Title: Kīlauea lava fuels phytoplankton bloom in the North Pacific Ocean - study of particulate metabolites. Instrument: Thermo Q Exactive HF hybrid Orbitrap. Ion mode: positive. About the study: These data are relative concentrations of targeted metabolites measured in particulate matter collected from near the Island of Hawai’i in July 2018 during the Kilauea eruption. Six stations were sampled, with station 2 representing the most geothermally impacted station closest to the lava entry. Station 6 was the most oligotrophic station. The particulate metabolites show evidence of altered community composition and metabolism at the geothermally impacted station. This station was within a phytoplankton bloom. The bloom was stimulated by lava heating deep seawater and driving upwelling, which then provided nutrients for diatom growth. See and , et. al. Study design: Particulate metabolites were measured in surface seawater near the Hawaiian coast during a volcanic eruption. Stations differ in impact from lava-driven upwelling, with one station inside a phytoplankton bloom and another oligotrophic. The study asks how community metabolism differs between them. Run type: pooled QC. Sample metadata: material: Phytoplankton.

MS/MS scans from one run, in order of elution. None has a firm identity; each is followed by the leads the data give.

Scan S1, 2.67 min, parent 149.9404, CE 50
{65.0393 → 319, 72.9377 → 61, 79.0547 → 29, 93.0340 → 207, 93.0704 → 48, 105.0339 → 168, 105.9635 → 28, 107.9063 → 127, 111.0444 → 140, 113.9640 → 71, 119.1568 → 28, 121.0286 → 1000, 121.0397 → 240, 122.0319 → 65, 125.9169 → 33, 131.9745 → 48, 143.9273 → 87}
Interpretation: Not annotated. The spectrum may be mixed.

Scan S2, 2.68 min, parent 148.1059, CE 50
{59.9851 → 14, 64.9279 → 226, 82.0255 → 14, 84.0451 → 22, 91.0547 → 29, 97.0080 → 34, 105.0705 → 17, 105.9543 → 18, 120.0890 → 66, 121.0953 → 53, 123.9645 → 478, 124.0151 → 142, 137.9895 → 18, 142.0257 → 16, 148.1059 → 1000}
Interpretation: Not annotated. The spectrum may be mixed.

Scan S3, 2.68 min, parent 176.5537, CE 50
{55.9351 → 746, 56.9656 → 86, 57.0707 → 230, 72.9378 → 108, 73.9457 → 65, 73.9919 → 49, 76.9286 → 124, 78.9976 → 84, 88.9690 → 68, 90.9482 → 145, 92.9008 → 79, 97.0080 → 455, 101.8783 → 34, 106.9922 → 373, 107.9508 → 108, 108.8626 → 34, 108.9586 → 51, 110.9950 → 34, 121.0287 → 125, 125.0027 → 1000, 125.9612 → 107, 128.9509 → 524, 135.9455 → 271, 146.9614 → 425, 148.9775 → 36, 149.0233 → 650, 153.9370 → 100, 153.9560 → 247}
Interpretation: Reads as inorganic or metal-containing ion. The spectrum may be mixed.

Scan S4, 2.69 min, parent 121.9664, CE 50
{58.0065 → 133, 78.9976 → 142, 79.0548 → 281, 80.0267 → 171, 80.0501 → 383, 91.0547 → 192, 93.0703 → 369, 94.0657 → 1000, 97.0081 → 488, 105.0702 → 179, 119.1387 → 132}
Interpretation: Unassigned. The spectrum may be mixed.

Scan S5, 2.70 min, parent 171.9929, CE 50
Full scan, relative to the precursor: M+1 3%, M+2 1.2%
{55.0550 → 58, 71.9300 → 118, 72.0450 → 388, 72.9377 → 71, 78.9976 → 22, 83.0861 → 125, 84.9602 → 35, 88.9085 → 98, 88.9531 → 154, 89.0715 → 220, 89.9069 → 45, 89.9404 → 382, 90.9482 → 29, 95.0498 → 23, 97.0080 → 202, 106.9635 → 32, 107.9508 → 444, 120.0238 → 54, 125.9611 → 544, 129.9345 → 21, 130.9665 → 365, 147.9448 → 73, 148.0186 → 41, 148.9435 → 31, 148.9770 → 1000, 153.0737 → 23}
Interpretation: Reads as inorganic or metal-containing ion.

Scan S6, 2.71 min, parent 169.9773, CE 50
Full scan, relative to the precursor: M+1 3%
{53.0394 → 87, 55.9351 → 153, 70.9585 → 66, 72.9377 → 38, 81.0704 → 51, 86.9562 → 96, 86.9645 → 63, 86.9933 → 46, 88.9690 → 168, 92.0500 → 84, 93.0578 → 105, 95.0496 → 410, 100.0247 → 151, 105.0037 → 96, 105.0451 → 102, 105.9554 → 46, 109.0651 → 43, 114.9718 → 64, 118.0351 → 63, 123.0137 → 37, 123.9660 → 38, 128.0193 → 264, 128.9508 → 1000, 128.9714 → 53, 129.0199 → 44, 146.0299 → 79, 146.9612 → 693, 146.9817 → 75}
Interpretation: Reads as iron adduct ion (FeC4H6N2O2+).

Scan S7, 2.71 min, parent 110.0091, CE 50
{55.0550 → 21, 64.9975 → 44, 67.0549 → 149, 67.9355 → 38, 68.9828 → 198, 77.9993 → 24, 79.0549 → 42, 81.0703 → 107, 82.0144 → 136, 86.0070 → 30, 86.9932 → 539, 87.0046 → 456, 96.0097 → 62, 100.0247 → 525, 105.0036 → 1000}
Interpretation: Reads as magnesium adduct ion (MgC3H4NO2+). The spectrum may be mixed.

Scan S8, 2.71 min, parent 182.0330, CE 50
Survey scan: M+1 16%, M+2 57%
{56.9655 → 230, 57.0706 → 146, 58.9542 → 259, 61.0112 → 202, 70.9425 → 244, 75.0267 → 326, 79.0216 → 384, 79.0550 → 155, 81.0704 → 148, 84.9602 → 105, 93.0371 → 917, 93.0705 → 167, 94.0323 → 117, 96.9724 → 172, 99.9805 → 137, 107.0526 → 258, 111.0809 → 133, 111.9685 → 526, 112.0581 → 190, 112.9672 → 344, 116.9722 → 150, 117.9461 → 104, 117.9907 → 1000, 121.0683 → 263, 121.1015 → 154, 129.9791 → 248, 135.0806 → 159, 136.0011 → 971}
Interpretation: Unassigned.

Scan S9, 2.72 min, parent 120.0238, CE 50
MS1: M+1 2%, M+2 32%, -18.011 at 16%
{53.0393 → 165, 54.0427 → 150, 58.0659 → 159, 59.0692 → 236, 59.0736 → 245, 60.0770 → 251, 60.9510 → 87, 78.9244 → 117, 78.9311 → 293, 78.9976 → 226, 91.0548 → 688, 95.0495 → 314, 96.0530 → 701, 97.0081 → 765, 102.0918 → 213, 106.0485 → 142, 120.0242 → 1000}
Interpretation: Mass differences fit C3H9N to 60.9510.

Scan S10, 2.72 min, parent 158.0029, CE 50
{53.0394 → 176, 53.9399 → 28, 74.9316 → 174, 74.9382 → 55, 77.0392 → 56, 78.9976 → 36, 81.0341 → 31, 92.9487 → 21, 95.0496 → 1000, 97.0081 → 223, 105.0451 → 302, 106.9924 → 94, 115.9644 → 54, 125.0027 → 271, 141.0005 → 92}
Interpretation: No annotation. The spectrum may be mixed.

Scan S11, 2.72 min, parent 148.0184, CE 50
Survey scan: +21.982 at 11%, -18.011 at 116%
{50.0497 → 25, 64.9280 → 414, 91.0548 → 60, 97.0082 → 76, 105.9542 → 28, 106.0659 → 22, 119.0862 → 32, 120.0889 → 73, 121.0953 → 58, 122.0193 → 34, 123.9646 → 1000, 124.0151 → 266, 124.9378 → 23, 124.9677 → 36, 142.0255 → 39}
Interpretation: Reads as inorganic or metal-containing ion.

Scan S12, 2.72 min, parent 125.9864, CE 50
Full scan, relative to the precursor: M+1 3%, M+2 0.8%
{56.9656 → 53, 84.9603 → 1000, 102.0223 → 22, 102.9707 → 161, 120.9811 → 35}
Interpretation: Reads as calcium adduct ion (CaC3H4NO2+).

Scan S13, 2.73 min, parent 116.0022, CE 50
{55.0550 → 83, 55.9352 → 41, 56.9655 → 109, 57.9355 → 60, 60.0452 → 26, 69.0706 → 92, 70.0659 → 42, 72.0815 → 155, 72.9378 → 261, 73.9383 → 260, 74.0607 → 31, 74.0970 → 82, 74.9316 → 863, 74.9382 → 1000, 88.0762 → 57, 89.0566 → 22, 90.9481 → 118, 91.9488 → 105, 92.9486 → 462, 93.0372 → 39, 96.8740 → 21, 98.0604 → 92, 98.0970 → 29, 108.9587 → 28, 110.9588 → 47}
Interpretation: Reads as inorganic or metal-containing ion. The spectrum may be mixed.

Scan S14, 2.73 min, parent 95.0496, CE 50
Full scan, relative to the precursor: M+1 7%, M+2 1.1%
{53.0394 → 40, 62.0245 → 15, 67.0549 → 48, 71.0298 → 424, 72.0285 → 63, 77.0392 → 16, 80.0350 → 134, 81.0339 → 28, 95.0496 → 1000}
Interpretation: Mass differences fit CO to 67.0549.

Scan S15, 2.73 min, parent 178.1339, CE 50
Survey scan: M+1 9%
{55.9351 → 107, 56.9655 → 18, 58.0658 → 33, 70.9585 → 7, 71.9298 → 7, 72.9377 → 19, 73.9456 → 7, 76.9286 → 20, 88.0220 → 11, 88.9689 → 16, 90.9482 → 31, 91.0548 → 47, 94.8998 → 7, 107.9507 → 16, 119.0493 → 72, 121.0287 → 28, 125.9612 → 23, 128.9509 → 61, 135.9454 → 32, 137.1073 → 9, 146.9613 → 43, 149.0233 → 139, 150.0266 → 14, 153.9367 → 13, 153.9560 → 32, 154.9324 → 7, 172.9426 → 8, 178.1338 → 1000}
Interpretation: Ion formula probably C10H16N3+. This spectrum alone may not be enough to confirm it.

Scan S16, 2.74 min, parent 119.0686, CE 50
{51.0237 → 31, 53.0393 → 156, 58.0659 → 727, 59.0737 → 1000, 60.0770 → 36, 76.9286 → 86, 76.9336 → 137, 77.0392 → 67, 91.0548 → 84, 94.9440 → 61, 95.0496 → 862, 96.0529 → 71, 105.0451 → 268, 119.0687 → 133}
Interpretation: Ion formula C8H8N+; adduct and structure open. What was isolated is the M+1 isotope of that ion. The spectrum may be mixed.

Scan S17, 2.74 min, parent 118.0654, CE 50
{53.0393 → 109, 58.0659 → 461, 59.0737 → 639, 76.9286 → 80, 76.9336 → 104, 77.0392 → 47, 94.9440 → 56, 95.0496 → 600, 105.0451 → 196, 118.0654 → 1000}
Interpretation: Ion formula C8H8N+; adduct and structure open. The spectrum may be mixed.

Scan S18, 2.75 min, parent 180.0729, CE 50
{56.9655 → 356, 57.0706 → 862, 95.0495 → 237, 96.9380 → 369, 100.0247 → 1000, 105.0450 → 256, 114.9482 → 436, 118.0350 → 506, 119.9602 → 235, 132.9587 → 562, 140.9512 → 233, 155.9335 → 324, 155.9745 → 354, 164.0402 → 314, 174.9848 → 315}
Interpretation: Unassigned.

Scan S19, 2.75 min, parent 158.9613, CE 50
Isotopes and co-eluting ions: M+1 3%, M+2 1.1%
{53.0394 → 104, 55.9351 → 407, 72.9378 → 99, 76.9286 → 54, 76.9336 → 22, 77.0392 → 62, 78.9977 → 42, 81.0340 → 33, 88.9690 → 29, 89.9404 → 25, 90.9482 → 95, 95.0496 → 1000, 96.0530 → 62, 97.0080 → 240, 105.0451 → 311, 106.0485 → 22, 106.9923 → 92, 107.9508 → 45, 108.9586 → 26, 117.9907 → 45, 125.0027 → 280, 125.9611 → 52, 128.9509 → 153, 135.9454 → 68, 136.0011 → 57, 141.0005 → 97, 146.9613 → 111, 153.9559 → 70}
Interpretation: Mass differences fit CH2O to 128.9509.
